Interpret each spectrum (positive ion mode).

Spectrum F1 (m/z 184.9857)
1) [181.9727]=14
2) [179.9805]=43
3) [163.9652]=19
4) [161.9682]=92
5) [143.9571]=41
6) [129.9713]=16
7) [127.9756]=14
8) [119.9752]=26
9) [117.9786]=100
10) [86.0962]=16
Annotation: Likely inorganic or metal-containing ion. Retention time: 12.8 min.

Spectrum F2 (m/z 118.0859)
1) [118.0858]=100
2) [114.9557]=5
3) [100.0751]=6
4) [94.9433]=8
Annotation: Ion formula C5H12NO2+; adduct and structure open. Retention time: 12.4 min.

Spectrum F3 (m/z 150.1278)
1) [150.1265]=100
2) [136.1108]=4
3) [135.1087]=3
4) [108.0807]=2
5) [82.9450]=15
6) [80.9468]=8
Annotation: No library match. Formula: undetermined. Neutral losses: C3H6 to 108.0807. Retention time: 13.1 min.

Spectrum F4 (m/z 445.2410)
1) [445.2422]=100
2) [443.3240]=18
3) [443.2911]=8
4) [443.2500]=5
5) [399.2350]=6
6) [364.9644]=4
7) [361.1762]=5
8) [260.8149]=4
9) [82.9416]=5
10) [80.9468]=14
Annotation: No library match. Formula: undetermined. Neutral losses: CH2O2 to 399.2350. Retention time: 12.6 min.

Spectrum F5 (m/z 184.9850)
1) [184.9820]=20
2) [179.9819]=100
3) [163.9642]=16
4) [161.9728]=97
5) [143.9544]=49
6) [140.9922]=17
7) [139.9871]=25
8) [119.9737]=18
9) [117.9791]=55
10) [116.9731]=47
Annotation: Likely inorganic or metal-containing ion. Retention time: 12.8 min.

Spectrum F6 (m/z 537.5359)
1) [537.5347]=49 C34H69N2O2+ (precursor)
2) [489.8059]=2
3) [337.7957]=1
4) [300.3130]=3
5) [299.3067]=18 C18H39N2O+
6) [283.2814]=20
7) [283.2326]=1
8) [282.2796]=100 C18H36NO+
9) [281.2961]=23 C18H37N2+
10) [187.1100]=1
Annotation: [M+H]+ of C34H68N2O2; a weak lead is N-[2-(hexadecanoylamino)ethyl]hexadecanamide, CCCCCCCCCCCCCCCC(=O)NCCNC(=O)CCCCCCCCCCCCCCC or something close to it. Likely class: Fatty Acyls. Retention time: 12.7 min.
Chance of each structure for C34H68N2O2 [M+H]+: N-[2-(hexadecanoylamino)ethyl]hexadecanamide, CCCCCCCCCCCCCCCC(=O)NCCNC(=O)CCCCCCCCCCCCCCC (0.40) | not listed (0.60)

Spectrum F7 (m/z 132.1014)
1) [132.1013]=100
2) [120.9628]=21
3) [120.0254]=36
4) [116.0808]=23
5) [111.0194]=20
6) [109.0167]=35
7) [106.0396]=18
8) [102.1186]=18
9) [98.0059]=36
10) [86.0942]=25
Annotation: Ion formula C6H14NO2+; adduct and structure open. This scan alone may not settle the call. Much of the strong signal is not assigned to this ion. Retention time: 12.4 min.

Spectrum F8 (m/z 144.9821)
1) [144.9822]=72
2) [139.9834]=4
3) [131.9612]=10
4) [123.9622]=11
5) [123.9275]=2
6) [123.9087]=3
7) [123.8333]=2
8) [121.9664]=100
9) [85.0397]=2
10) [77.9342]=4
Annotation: Likely inorganic or metal-containing ion. Retention time: 12.9 min.

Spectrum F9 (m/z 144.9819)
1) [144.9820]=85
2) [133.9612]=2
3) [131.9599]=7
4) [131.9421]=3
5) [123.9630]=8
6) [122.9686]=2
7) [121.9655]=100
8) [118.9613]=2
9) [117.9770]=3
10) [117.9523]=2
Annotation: Likely inorganic or metal-containing ion. Retention time: 12.9 min.

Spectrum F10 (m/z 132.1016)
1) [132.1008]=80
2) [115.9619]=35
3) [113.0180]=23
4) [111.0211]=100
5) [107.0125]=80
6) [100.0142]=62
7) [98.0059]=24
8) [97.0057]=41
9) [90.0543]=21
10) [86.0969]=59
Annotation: Ion C6H14NO2+, likely [M+H]+ of C6H13NO2; structure open. Much of the strong signal is not assigned to this ion. Retention time: 12.3 min.

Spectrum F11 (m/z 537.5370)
1) [537.5366]=44 C34H69N2O2+ (precursor)
2) [310.3102]=3
3) [300.3076]=7
4) [299.3055]=19 C18H39N2O+
5) [284.2822]=2
6) [283.2835]=21
7) [282.2784]=100 C18H36NO+
8) [281.2973]=13 C18H37N2+
9) [254.2456]=4
10) [82.9465]=4
Annotation: Tentative composition C34H69N2O2+. The call may need more than this one scan. Retention time: 12.7 min.
Chance of each structure for C34H68N2O2 [M+H]+: N-[2-(hexadecanoylamino)ethyl]hexadecanamide, CCCCCCCCCCCCCCCC(=O)NCCNC(=O)CCCCCCCCCCCCCCC (0.36) | not listed (0.64)

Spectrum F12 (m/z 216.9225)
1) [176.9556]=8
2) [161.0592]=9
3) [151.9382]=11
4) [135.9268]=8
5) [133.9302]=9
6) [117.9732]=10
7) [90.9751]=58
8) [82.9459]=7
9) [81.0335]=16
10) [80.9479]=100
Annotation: Likely inorganic or metal-containing ion. Retention time: 13.1 min.

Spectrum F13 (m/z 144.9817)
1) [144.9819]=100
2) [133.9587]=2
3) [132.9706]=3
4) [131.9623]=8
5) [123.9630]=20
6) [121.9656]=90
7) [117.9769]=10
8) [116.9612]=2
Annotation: Likely inorganic or metal-containing ion. Retention time: 12.4 min.

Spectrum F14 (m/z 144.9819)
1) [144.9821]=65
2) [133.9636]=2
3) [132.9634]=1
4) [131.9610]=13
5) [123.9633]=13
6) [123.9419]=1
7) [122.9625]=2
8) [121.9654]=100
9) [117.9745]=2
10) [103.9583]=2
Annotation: Likely inorganic or metal-containing ion. Retention time: 12.9 min.

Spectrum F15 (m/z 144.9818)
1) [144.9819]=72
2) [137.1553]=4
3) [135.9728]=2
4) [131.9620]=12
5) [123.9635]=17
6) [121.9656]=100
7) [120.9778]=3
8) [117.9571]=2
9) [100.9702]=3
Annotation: Likely inorganic or metal-containing ion. Retention time: 12.4 min.

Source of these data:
Species: Mus musculus
Instrument: Bruker impact HD (Q-TOF)
Time: embryonic day 17.5
Dataset: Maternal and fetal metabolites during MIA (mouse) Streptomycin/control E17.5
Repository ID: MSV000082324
